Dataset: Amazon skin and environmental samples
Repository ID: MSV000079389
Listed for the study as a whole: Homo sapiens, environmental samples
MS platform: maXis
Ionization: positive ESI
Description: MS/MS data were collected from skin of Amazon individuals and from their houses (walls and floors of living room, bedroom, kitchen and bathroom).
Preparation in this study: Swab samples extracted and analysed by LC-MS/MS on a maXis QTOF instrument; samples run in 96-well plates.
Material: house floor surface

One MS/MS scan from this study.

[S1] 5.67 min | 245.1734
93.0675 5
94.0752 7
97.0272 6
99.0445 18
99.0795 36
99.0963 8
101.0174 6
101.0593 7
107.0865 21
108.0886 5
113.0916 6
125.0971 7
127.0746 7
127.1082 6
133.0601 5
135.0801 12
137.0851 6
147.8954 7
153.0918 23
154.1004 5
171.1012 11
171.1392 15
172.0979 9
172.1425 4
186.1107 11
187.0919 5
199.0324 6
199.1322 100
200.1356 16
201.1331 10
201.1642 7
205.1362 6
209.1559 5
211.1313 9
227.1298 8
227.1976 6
Best ion formula, uncertain: C13H25O4+. A better scan would help confirm this. Estimated probability 0.76.
Structure candidates for C13H24O4 [M+H]+, most likely first: 0.10 diethyl 2-hexylpropanedioate, CCCCCCC(C(=O)OCC)C(=O)OCC; 0.09 Diethyl azelate, CCOC(=O)CCCCCCCC(=O)OCC; 0.03 CCOC(=O)CCCCCCCOC(=O)CC (in silico); 0.78 other
Fragment ions: 99.0445 C5H7O2+ loss of C8H18O2; 99.0795 C6H11O+ loss of C7H14O3; 101.0593 C5H9O2+ loss of C8H16O2; 107.0865 C8H11+ loss of C5H14O4; 125.0971 C8H13O+ loss of C5H12O3; 127.0746 C7H11O2+ loss of C6H14O2; 171.1012 C9H15O3+ loss of C4H10O; 199.1322 C11H19O3+ loss of C2H6O
